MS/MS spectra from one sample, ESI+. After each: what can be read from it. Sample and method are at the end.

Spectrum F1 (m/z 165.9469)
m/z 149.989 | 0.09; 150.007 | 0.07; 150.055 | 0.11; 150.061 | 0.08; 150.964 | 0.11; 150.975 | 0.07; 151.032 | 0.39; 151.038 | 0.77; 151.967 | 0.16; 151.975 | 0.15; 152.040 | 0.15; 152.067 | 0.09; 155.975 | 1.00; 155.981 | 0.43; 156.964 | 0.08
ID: Likely inorganic or metal-containing ion. This scan alone may not settle the call. Observed at 79 s.

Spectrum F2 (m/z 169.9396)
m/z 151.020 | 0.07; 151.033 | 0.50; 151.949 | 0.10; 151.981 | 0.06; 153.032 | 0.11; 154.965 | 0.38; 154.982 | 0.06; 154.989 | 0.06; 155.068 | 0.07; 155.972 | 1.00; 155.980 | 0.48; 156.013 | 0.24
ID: Likely inorganic or metal-containing ion. Observed at 82 s.

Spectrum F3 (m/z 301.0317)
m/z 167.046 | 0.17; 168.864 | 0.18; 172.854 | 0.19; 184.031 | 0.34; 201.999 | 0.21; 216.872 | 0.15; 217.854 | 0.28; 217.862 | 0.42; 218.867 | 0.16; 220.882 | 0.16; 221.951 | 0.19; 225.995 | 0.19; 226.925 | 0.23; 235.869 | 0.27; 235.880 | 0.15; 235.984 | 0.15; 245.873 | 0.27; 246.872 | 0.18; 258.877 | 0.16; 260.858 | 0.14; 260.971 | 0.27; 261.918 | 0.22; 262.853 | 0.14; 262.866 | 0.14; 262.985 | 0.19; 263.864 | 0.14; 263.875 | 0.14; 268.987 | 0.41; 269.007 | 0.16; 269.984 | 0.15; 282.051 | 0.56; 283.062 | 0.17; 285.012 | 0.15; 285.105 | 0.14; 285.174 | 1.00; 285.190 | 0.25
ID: Likely inorganic or metal-containing ion. Observed at 83 s.

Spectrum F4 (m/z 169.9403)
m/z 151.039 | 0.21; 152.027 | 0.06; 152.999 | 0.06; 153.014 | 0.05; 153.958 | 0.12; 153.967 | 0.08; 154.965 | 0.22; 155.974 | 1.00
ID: Likely inorganic or metal-containing ion. Observed at 76 s.

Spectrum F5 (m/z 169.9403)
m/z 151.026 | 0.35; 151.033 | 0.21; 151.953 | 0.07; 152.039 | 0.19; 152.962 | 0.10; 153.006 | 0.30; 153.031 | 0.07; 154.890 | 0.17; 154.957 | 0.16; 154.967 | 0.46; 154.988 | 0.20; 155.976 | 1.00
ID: Likely inorganic or metal-containing ion. This scan alone may not settle the call. Observed at 78 s.

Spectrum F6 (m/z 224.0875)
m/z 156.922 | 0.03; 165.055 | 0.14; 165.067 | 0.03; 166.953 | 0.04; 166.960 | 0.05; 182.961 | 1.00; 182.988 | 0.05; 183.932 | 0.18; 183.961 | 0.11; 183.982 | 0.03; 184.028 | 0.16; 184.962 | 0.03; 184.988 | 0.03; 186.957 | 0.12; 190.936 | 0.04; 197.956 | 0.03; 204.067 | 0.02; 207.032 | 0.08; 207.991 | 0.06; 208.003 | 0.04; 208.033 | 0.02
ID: Likely inorganic or metal-containing ion. Observed at 83 s.

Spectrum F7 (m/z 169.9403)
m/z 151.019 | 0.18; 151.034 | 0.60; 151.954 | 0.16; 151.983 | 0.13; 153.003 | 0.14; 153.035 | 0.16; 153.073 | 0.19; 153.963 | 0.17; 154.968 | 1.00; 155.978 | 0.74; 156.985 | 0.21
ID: Likely inorganic or metal-containing ion. Observed at 85 s.

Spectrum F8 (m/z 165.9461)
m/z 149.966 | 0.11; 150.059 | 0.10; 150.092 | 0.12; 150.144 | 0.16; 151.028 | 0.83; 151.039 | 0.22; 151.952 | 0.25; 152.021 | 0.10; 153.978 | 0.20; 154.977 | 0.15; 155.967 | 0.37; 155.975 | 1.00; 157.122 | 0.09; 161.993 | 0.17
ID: Likely inorganic or metal-containing ion. Observed at 82 s.

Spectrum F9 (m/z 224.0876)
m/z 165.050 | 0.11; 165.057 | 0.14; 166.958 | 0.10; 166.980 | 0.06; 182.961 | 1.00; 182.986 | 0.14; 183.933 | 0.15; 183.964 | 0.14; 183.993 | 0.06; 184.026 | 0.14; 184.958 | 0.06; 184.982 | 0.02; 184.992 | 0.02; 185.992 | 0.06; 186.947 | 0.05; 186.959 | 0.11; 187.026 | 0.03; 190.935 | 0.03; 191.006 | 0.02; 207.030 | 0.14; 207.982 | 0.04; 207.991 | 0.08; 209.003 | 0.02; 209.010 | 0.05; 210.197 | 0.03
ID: Likely inorganic or metal-containing ion. This scan alone may not settle the call. Observed at 78 s.

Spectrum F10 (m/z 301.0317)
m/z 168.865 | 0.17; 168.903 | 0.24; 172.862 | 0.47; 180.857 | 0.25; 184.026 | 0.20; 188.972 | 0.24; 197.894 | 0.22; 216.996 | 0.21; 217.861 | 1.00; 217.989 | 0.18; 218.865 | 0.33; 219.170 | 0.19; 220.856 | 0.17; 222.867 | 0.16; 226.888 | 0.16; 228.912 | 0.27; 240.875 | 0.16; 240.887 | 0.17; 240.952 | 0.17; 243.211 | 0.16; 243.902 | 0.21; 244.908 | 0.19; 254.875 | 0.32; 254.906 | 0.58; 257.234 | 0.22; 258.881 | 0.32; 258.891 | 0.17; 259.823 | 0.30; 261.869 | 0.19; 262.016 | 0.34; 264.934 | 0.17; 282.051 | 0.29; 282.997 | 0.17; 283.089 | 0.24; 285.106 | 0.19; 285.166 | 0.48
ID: Likely inorganic or metal-containing ion. Observed at 81 s.

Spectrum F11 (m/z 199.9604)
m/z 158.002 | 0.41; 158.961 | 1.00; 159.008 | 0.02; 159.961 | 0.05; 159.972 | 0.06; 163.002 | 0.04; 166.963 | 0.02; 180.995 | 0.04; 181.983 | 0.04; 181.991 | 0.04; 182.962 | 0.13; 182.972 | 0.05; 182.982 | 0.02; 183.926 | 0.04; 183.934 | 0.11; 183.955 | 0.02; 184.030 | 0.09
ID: Likely inorganic or metal-containing ion. Observed at 83 s.

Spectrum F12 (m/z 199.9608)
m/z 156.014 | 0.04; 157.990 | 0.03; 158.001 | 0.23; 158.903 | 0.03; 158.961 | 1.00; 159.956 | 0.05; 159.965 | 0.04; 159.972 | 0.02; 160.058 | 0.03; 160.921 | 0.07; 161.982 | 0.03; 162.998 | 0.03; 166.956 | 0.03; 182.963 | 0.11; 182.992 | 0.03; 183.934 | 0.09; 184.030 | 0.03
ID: Likely inorganic or metal-containing ion. Observed at 79 s.

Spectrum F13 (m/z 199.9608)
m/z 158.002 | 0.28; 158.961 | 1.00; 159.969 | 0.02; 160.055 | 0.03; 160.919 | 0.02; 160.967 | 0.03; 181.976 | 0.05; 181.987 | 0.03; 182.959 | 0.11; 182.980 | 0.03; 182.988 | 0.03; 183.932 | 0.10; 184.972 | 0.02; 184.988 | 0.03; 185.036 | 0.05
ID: Likely inorganic or metal-containing ion. Observed at 77 s.

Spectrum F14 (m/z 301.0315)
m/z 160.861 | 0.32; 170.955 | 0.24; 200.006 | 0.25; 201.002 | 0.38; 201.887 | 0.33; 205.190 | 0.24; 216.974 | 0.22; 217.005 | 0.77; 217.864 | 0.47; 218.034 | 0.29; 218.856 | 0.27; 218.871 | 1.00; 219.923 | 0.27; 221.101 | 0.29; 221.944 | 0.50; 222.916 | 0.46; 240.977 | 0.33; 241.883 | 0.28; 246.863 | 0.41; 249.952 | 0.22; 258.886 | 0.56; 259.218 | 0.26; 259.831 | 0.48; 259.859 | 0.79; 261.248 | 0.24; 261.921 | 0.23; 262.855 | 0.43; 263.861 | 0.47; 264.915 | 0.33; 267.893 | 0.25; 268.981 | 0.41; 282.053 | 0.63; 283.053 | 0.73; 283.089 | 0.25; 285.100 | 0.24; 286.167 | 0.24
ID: Likely inorganic or metal-containing ion. Observed at 79 s.

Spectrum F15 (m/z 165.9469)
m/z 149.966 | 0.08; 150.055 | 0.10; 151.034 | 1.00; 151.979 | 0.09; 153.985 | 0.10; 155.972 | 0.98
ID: Likely inorganic or metal-containing ion. This scan alone may not settle the call. Observed at 77 s.

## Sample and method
Method: UPLC-QTOF DDA MS/MS, 1 uL injection
Run type: blank
Project: Zostera 171106 CDWpeak 150-1200mz
